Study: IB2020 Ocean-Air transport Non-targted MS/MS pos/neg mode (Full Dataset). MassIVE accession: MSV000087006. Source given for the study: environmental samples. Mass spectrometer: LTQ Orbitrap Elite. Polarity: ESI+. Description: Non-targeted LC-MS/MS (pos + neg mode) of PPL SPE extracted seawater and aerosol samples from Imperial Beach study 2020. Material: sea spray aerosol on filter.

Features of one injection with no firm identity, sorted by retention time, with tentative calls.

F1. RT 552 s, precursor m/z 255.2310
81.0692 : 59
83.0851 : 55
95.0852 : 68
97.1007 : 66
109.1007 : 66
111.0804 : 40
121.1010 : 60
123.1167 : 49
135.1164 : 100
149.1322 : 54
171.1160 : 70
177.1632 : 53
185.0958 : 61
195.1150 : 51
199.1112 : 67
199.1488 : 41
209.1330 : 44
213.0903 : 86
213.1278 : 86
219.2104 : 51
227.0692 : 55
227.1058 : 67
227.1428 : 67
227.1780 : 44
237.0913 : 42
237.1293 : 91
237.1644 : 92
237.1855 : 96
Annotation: Tentative composition C16H31O2+.

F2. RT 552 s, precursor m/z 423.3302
57.0703 : 12 = C4H9+
59.0495 : 60 = C3H7O+
69.0699 : 7 = C5H9+
71.0852 : 24 = C5H11+
81.0695 : 9 = C6H9+
83.0851 : 14 = C6H11+
85.1007 : 44 = C6H13+
89.0592 : 100 = C4H9O2+
95.0851 : 20 = C7H11+
97.1006 : 8 = C7H13+
107.0698 : 8 = C4H11O3+
107.0847 : 8 = C8H11+
109.1006 : 22 = C8H13+
111.0799 : 8 = C7H11O+
115.1114 : 15 = C7H15O+
117.0907 : 23 = C6H13O2+
121.1005 : 11 = C9H13+
123.1160 : 10 = C9H15+
133.0855 : 81 = C6H13O3+
135.1160 : 13 = C10H15+
147.1159 : 8 = C11H15+
149.0953 : 9 = C10H13O+
149.1316 : 8 = C11H17+
173.1315 : 7 = C13H17+
173.1531 : 18 = C10H21O2+
177.1122 : 15 = C8H17O4+
283.1719 : 10
319.2236 : 8
Annotation: [M+H]+ of C22H46O7; a weak lead is CCCCCCCCCCOCCOCCOCCOCCOCCOCCO or something close to it. Likely class: Organooxygen compounds. This scan alone may not settle the call.
Candidates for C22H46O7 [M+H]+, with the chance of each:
- CCCCCCCCCCOCCOCCOCCOCCOCCOCCO, p=28%
- none of these, p=72%

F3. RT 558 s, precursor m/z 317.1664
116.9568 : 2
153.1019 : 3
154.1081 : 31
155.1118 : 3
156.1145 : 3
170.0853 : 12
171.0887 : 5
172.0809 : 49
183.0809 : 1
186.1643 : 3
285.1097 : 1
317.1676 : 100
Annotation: By mass alone: 154.1081 C6H12N5+, 153.1019 C8H13N2O+.

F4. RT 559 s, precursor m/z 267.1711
81.0694 : 7 = C6H9+ (loss of C6H19O4P)
95.0850 : 9 = C7H11+ (loss of C5H17O4P)
98.9836 : 100 = H4O4P+ (loss of C12H24)
99.0436 : 4
107.0848 : 4 = C8H11+ (loss of C4H17O4P)
109.1006 : 8 = C8H13+ (loss of C4H15O4P)
113.0588 : 4
116.9942 : 10
121.1005 : 5 = C9H13+ (loss of C3H15O4P)
123.0794 : 3
123.1165 : 5 = C9H15+ (loss of C3H13O4P)
127.0745 : 4
135.1161 : 5 = C10H15+ (loss of C2H13O4P)
137.0953 : 3
137.1319 : 4
147.1161 : 4
155.0462 : 16 = C4H12O4P+ (loss of C8H16)
155.1427 : 3
211.1099 : 4
211.1320 : 6
221.1894 : 3
225.1265 : 7
231.1742 : 3
231.2100 : 4
249.1269 : 3
249.1475 : 3
249.1838 : 14
249.2196 : 5
Annotation: [M+H]+ of C12H27O4P, probably Tributyl phosphate, CCCCOP(=O)(OCCCC)OCCCC. Likely class: Organic phosphoric acids and derivatives.
Candidates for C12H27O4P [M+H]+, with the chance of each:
- Tributyl phosphate, CCCCOP(=O)(OCCCC)OCCCC, p=80%
- none of these, p=20%

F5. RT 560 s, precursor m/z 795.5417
327.0528 : 1 = C8H16NaO12+
361.0391 : 1
795.5413 : 100 = C39H80NaO14+ precursor
Annotation: [M+Na]+ of C39H80O14; best candidate, uncertain: CC(O)COC(C)COC(C)COC(C)COC(C)COC(C)COC(C)COC(C)COC(C)COC(C)COC(C)COC(C)COC(C)CO. This ion alone may not settle the call.

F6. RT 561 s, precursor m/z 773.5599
57.0337 : 10 = C3H5O+
59.0487 : 100 = C3H7O+
68.0080 : 4
81.0694 : 5 = C6H9+
95.0847 : 4
97.0639 : 4 = C6H9O+
99.0793 : 9 = C6H11O+
101.0951 : 4
111.0791 : 6 = C7H11O+
111.8785 : 3
115.0749 : 24 = C6H11O2+
117.0904 : 89 = C6H13O2+
139.0744 : 6 = C8H11O2+
142.9322 : 4
153.0891 : 4
174.0646 : 3
175.1321 : 14 = C9H19O3+
184.0977 : 3
237.7526 : 3
246.1415 : 4
306.9171 : 3
357.1416 : 10
436.0116 : 4
478.1179 : 4
563.5529 : 4
569.1325 : 6
696.2709 : 3
738.1715 : 4
Annotation: [M+H]+ of C39H80O14, probably CC(O)COC(C)COC(C)COC(C)COC(C)COC(C)COC(C)COC(C)COC(C)COC(C)COC(C)COC(C)COC(C)CO. Likely class: Organooxygen compounds.
Candidates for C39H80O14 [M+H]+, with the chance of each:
- CC(O)COC(C)COC(C)COC(C)COC(C)COC(C)COC(C)COC(C)COC(C)COC(C)COC(C)COC(C)COC(C)CO, p=72%
- none of these, p=28%

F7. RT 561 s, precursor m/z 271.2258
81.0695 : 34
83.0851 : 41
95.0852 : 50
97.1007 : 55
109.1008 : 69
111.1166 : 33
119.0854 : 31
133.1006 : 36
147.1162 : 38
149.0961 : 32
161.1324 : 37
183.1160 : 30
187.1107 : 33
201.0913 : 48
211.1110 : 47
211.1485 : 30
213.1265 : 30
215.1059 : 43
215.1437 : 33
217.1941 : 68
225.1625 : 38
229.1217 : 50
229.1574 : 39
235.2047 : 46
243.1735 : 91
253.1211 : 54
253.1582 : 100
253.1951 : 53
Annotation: Tentative composition C16H31O3+. This scan alone may not settle the call.

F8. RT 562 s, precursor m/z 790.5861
58.9002 : 3
59.0467 : 3
59.0497 : 11 = C3H7O+
80.0083 : 2
80.8899 : 2
87.0438 : 6 = C4H7O2+
97.0644 : 6 = C6H9O+
99.0802 : 8 = C6H11O+
105.1142 : 2
107.0852 : 2
115.0749 : 27 = C6H11O2+
117.0905 : 100 = C6H13O2+
127.9708 : 2
157.1221 : 11 = C9H17O2+
163.1110 : 2
175.1324 : 31 = C9H19O3+
189.1638 : 3
233.1738 : 9 = C12H25O4+
281.9675 : 2
344.0428 : 2
357.1474 : 5
425.9157 : 2
Annotation: [M+NH4]+ of C39H80O14, probably CC(O)COC(C)COC(C)COC(C)COC(C)COC(C)COC(C)COC(C)COC(C)COC(C)COC(C)COC(C)COC(C)CO. Likely class: Organooxygen compounds.
Candidates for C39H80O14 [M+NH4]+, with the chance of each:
- CC(O)COC(C)COC(C)COC(C)COC(C)COC(C)COC(C)COC(C)COC(C)COC(C)COC(C)COC(C)COC(C)CO, p=74%
- none of these, p=26%

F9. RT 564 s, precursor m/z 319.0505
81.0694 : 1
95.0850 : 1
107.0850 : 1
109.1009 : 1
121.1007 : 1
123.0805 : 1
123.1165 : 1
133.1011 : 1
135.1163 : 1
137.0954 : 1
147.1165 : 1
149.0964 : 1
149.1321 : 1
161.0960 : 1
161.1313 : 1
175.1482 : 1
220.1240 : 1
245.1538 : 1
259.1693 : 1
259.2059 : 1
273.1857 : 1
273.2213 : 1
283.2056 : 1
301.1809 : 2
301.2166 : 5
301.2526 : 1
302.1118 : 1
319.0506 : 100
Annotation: By mass alone: 109.1009 C8H13+, 107.0850 C8H11+, 95.0850 C7H11+, 81.0694 C6H9+.

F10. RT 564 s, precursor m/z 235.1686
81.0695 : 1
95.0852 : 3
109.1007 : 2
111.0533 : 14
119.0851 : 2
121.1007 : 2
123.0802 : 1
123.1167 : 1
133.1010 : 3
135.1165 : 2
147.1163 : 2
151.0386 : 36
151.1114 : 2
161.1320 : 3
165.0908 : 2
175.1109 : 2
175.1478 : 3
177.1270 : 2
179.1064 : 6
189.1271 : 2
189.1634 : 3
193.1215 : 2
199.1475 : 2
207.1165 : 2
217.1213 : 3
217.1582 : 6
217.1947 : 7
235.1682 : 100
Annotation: Ion C15H23O2+, likely [M+H]+ of C15H22O2; structure open.

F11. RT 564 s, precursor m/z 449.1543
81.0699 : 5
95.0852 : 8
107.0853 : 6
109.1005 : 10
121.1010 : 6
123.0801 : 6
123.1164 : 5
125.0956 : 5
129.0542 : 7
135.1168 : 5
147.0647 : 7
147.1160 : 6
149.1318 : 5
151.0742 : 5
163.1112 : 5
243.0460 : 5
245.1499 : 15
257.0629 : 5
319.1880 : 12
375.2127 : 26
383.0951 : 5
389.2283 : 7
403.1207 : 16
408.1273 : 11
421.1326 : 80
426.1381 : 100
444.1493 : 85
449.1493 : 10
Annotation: By mass alone: 149.1318 C11H17+, 147.1160 C11H15+, 147.0647 C6H11O4+, 135.1168 C10H15+, 129.0542 C6H9O3+, 125.0956 C8H13O+, 123.1164 C9H15+, 123.0801 C8H11O+, 121.1010 C9H13+, 109.1005 C8H13+, 107.0853 C8H11+, 95.0852 C7H11+.

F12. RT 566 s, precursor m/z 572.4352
57.0703 : 6 = C4H9+
71.0851 : 18 = C5H11+
73.0644 : 5 = C4H9O+
83.0851 : 3
85.1007 : 25 = C6H13+
87.0436 : 6 = C4H7O2+
89.0592 : 100 = C4H9O2+
99.1163 : 3
107.0697 : 7 = C4H11O3+
117.0906 : 10 = C6H13O2+
130.0853 : 3
131.0698 : 5 = C6H11O3+
133.0854 : 87 = C6H13O3+
135.1005 : 2
141.1633 : 5 = C10H21+
151.0956 : 2
177.1114 : 23 = C8H17O4+
185.1891 : 4
215.1270 : 4
229.2152 : 5 = C14H29O2+
283.2622 : 3
Annotation: [M+NH4]+ of C28H58O10; a weak lead is CCCCCCCCCCOCCOCCOCCOCCOCCOCCOCCOCCOCCO or something close to it. Likely class: Organooxygen compounds.
Candidates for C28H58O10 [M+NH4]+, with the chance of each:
- CCCCCCCCCCOCCOCCOCCOCCOCCOCCOCCOCCOCCO, p=53%
- CC(C)CCCCCCCOCCOCCOCCOCCOCCOCCOCCOCCOCCO, p=4%
- none of these, p=43%

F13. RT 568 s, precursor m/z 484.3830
57.0704 : 4
71.0851 : 14 = C5H11+
73.0643 : 5 = C4H9O+
83.0854 : 3
85.1007 : 25 = C6H13+
87.0438 : 3
89.0592 : 97 = C4H9O2+
97.1010 : 2
99.1166 : 3
107.0699 : 10 = C4H11O3+
117.0908 : 8 = C6H13O2+
130.0857 : 3
133.0854 : 100 = C6H13O3+
141.1638 : 5 = C10H21+
151.0963 : 3
177.1115 : 24 = C8H17O4+
185.1895 : 4
221.1374 : 3
229.2152 : 5 = C14H29O2+
239.1481 : 4
283.1746 : 5 = C12H27O7+
327.1996 : 10 = C14H31O8+ (loss of C10H23N)
466.2984 : 3
Annotation: [M+NH4]+ of C24H50O8; a weak lead is CCCCCCCCCCOCCOCCOCCOCCOCCOCCOCCO or something close to it. Likely class: Organooxygen compounds.
Candidates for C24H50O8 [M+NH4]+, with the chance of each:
- CCCCCCCCCCOCCOCCOCCOCCOCCOCCOCCO, p=66%
- none of these, p=34%

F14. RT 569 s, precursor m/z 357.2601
81.0695 : 2 = C6H9+
83.0855 : 1 = C6H11+
95.0850 : 4 = C7H11+
97.1006 : 2 = C7H13+
107.0849 : 2 = C8H11+
109.1008 : 4 = C8H13+
111.0798 : 1 = C7H11O+
119.0852 : 1 = C9H11+
121.1007 : 2 = C9H13+
123.1161 : 2 = C9H15+
125.0956 : 3 = C8H13O+
133.0640 : 3
135.0795 : 1 = C9H11O+
135.1166 : 3 = C10H15+
149.0954 : 1 = C10H13O+
149.1322 : 2 = C11H17+
159.1164 : 2 = C12H15+ (loss of C6H23NaO5)
189.1107 : 2 = C9H17O4+ (loss of C9H21NaO)
215.1055 : 1
283.1678 : 2
297.1825 : 1
311.1989 : 2
325.1791 : 1
325.2133 : 1
339.1940 : 3
339.2302 : 5
339.2690 : 2
357.2592 : 100 = C18H38NaO5+ precursor
Annotation: Ion formula C18H38NaO5+; adduct and structure open. Likely class: Organooxygen compounds. This ion alone may not settle the call.

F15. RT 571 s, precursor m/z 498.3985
57.0338 : 2
57.0703 : 8 = C4H9+
59.0465 : 14
59.0495 : 100 = C3H7O+
71.0855 : 4 = C5H11+
83.0850 : 2
85.1007 : 5 = C6H13+
89.0593 : 11 = C4H9O2+
93.0694 : 2
97.1005 : 6 = C7H13+
99.0798 : 3
100.0754 : 3
101.0956 : 10 = C6H13O+
115.1112 : 54 = C7H15O+
117.0905 : 42 = C6H13O2+
133.0853 : 10 = C6H13O3+
173.1530 : 95 = C10H21O2+
175.1316 : 6 = C9H19O3+
177.1106 : 4
231.1943 : 5 = C13H27O3+
233.1736 : 2
283.1729 : 2
Annotation: [M+NH4]+ of C25H52O8; a weak lead is CCCCOCC(C)OCC(C)OCC(C)OCC(C)OCC(C)OCC(C)OCC(C)O or something close to it. Likely class: Organooxygen compounds.
Candidates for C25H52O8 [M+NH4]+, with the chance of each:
- CCCCOCC(C)OCC(C)OCC(C)OCC(C)OCC(C)OCC(C)OCC(C)O, p=41%
- CCCCOC(C)COC(C)COC(C)COC(C)COC(C)COC(C)COC(C)CO, p=7%
- CC(C)COC(C)COC(C)COC(C)COC(C)COC(C)COC(C)COC(C)CO, p=5%
- CCC(C)OCC(C)OCC(C)OCC(C)OCC(C)OCC(C)OCC(C)OCC(C)O, p=3%
- none of these, p=44%

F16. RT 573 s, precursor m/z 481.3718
59.0494 : 100 = C3H7O+
81.0695 : 31 = C6H9+
85.1005 : 20 = C6H13+
89.0593 : 33 = C4H9O2+
95.0849 : 52 = C7H11+
97.1006 : 42 = C7H13+
107.0846 : 36 = C8H11+
109.0641 : 24 = C7H9O+
109.1008 : 60 = C8H13+
111.1162 : 22 = C8H15+
115.1109 : 25 = C7H15O+
117.0902 : 32 = C6H13O2+
119.0845 : 20 = C9H11+
121.1008 : 46 = C9H13+
123.0796 : 27 = C8H11O+
123.1158 : 25 = C9H15+
125.0958 : 58 = C8H13O+
135.0797 : 20 = C9H11O+
135.1160 : 49 = C10H15+
147.1154 : 24 = C11H15+
149.0956 : 26 = C10H13O+
149.1309 : 20 = C11H17+
151.1110 : 23 = C10H15O+
161.1321 : 21 = C12H17+
171.1005 : 23 = C9H15O3+
173.1528 : 33 = C10H21O2+
189.1123 : 58 = C9H17O4+
463.2791 : 22
Annotation: Ion C25H53O8+, likely [M+H]+ of C25H52O8; structure open. Likely class: Organooxygen compounds. This scan alone may not settle the call.
Candidates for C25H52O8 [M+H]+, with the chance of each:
- CCCCOCC(C)OCC(C)OCC(C)OCC(C)OCC(C)OCC(C)OCC(C)O, p=17%
- CCCCOC(C)COC(C)COC(C)COC(C)COC(C)COC(C)COC(C)CO, p=7%
- CCC(C)OCC(C)OCC(C)OCC(C)OCC(C)OCC(C)OCC(C)OCC(C)O, p=5%
- CC(C)COC(C)COC(C)COC(C)COC(C)COC(C)COC(C)COC(C)CO, p=4%
- none of these, p=67%

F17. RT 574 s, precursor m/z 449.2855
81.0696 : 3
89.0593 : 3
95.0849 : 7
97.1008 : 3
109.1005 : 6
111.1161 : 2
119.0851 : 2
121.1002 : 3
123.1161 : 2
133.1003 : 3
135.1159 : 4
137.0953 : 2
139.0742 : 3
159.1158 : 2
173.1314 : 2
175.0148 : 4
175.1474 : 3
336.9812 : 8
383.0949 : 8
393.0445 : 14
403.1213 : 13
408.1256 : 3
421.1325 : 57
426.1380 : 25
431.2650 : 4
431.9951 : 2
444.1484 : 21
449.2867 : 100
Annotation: Ion formula C24H42NaO6+; adduct and structure open. This ion alone may not settle the call. Some main peaks are unassigned, so the spectrum may be mixed.

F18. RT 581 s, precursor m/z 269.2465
69.0695 : 41 = C5H9+
81.0694 : 20 = C6H9+ (loss of C11H24O2)
83.0850 : 33 = C6H11+ (loss of C11H22O2)
85.0642 : 11 = C5H9O+ (loss of C12H24O)
95.0849 : 38 = C7H11+ (loss of C10H22O2)
97.1006 : 25 = C7H13+ (loss of C10H20O2)
107.0849 : 21 = C8H11+ (loss of C9H22O2)
109.1006 : 100 = C8H13+ (loss of C9H20O2)
111.1163 : 36 = C8H15+ (loss of C9H18O2)
121.1006 : 31 = C9H13+ (loss of C8H20O2)
123.1162 : 85 = C9H15+ (loss of C8H18O2)
127.1111 : 30 = C8H15O+ (loss of C9H18O)
135.1162 : 37 = C10H15+ (loss of C7H18O2)
137.1320 : 52 = C10H17+ (loss of C7H16O2)
149.1319 : 48
151.1477 : 22 = C11H19+ (loss of C6H14O2)
163.1475 : 32
177.1633 : 24
191.1788 : 48 = C14H23+ (loss of C3H10O2)
193.1939 : 15 = C14H25+ (loss of C3H8O2)
213.1263 : 22
227.1064 : 12
227.1420 : 26
233.2253 : 32 = C17H29+ (loss of 2 H2O)
241.1585 : 14
251.1449 : 15
251.1784 : 13
251.1993 : 23
Annotation: Ion C17H33O2+, likely [M+H]+ of C17H32O2; structure open.
Candidates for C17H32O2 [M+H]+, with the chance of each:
- CC(O)CC1C(C)(O)CCC2C(C)(C)CCCC21C, p=12%
- CC1CC(C)(C)C2CCC(C)(O)C(CCO)C2(C)C1, p=3%
- none of these, p=85%

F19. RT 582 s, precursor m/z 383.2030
207.0624 : 1 = C9H12NaO4+ (loss of C9H20O3)
253.0677 : 1
267.1199 : 8 = C12H20NaO5+ (loss of C6H12O2)
268.1233 : 1
271.0787 : 1
281.1355 : 4 = C13H22NaO5+ (loss of C5H10O2)
282.1388 : 1
327.1409 : 16 = C14H24NaO7+ (loss of C4H8)
328.1443 : 3
383.2033 : 100 = C18H32NaO7+ precursor
Annotation: [M+Na]+ of C18H32O7, probably Tributyl citrate, CCCCOC(=O)CC(O)(CC(=O)OCCCC)C(=O)OCCCC. Likely class: Carboxylic acids and derivatives.
Candidates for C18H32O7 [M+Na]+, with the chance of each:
- Tributyl citrate, CCCCOC(=O)CC(O)(CC(=O)OCCCC)C(=O)OCCCC, p=86%
- tris(2-methylpropyl) 2-hydroxypropane-1,2,3-tricarboxylate, CC(C)COC(=O)CC(O)(CC(=O)OCC(C)C)C(=O)OCC(C)C, p=6%
- none of these, p=8%
